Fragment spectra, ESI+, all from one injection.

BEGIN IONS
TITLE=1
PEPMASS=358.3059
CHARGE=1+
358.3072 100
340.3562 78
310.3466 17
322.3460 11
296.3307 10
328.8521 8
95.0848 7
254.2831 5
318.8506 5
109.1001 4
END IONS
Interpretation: Composition C22H41NNaO+; not identified further. This ion alone may not settle the call. RT = 31.9 min

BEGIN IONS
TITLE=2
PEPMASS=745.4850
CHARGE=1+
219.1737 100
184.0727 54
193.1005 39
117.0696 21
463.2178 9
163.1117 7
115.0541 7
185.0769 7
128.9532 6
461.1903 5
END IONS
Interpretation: Fragments with one fitting formula: 163.1117 C11H15O+, 117.0696 C9H9+, 115.0541 C9H7+. Ranked ion formulas (unconfirmed): C35H75N2O10P2+ (score 0.09, explains 71%). RT = 32.2 min

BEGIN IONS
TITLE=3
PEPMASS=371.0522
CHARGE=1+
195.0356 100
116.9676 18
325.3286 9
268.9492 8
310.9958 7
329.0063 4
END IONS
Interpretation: Reads as metal adduct ion. RT = 31.7 min

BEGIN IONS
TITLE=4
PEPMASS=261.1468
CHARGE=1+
135.0799 100 C9H11O+
243.2087 89
135.1165 76 C10H15+
121.1006 76 C9H13+
243.1411 38
93.9774 37
107.0829 34
167.0237 33
93.0697 33 C7H9+
146.1723 33
END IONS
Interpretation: Best ion formula, uncertain: C16H21O3+. A better scan would help confirm this. RT = 32.5 min

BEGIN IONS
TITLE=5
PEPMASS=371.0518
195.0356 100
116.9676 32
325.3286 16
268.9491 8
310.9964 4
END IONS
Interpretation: Reads as metal adduct ion. RT = 30.6 min

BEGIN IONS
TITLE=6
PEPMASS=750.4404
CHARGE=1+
532.3472 100
314.1207 44
370.2056 13
533.3318 10 C31H46N2NaO4+
588.4497 7
END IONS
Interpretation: Likely formula C44H61N3O6 ([M+Na]+, ion C44H61N3NaO6+). A better scan would help confirm this. RT = 32.0 min.
Candidates for C44H61N3O6 [M+Na]+, with the chance of each: CC(C)(C)c1cc(Cn2c(=O)n(Cc3cc(C(C)(C)C)c(O)c(C(C)(C)C)c3)c(=O)n(Cc3cc(C(C)(C)C)c(O)c(C(C)(C)C)c3)c2=O)ccc1O: 0.17; none of these: 0.83

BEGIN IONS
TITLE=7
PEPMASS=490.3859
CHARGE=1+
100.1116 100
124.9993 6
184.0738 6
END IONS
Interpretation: Best ion formula, uncertain: C30H52NO4+. A better scan would help confirm this. RT = 32.4 min

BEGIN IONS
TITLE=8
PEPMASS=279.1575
149.0229 100 C8H5O3+
261.2206 19
262.2237 19
109.1009 9 C8H13+
121.1002 9 C9H13+
95.0849 8 C7H11+
125.0599 6 C7H9O2+
243.2067 6
129.0046 6
152.0647 6
END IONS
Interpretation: Likely formula C16H22O4 ([M+H]+, ion C16H23O4+). RT = 32.4 min.
Candidates for C16H22O4 [M+H]+, with the chance of each: Dibutyl phthalate, CCCCOC(=O)c1ccccc1C(=O)OCCCC: 0.30; Diisobutyl phthalate, CC(C)COC(=O)c1ccccc1C(=O)OCC(C)C: 0.07; MEHP, CCCCC(CC)COC(=O)c1ccccc1C(=O)O: 0.05; none of these: 0.58

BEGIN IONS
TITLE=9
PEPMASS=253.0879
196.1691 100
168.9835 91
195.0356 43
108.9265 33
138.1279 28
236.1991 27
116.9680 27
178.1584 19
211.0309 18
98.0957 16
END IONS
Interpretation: Unassigned. RT = 30.8 min

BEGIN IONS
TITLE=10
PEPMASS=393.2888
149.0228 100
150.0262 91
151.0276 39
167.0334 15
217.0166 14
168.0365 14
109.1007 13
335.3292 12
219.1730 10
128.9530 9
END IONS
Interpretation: Fragments with one fitting formula: 109.1007 C8H13+. RT = 32.3 min

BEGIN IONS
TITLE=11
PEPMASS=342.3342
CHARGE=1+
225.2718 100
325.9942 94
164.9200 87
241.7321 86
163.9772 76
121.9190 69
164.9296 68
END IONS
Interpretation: Best ion formula, uncertain: C21H44NO2+. RT = 33.0 min

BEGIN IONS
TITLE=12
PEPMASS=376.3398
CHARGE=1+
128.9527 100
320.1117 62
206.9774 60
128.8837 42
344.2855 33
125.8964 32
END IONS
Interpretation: Best ion formula, uncertain: C21H46NO4+. A better scan would help confirm this. RT = 30.7 min

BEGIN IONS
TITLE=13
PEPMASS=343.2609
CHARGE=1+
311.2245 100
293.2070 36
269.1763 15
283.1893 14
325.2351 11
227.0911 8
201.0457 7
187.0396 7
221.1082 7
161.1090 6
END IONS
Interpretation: Composition C23H35O2+; not identified further. A better scan would help confirm this. Much of the strong signal is not assigned to this ion. RT = 31.3 min

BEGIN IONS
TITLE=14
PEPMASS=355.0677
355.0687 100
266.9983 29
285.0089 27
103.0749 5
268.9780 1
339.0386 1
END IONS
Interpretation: Reads as siloxane background ion. RT = 30.8 min

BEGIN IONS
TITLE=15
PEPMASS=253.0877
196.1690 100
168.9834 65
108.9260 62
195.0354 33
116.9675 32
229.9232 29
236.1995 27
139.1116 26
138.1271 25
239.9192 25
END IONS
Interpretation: Fragments with one fitting formula: 139.1116 C9H15O+. RT = 32.0 min

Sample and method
Source: Homo sapiens
Mass spectrometer: LTQ Orbitrap Velos
Study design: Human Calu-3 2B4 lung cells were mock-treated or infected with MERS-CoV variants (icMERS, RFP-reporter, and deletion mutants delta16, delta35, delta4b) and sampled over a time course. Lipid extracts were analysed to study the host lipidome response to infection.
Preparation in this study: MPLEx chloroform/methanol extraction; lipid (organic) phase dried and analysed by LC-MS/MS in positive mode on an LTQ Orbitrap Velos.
This injection: method: lipidomics, positive mode; time: 3 hours; material: Calu-3 2B4 cells; treatment: MERS-CoV delta16 mutant infection
Data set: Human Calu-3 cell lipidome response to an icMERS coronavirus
